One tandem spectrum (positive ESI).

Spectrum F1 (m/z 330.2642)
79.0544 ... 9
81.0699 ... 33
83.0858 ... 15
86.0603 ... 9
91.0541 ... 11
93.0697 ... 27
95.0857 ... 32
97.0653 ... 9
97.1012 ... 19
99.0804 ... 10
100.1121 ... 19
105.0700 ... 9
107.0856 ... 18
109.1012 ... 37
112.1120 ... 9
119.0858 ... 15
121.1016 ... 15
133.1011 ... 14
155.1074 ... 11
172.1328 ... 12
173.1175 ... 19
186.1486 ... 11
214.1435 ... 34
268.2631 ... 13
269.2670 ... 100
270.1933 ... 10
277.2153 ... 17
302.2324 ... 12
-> Losses from the precursor: C2H4 to 302.2324. Tentative composition C18H36NO4+. (p = 0.89). Observed at 319 s.

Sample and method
Organism listed for the study: Homo sapiens
Acquired on: Q Exactive
This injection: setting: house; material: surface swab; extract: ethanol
Dataset: Homechem LCMS data
Keywords: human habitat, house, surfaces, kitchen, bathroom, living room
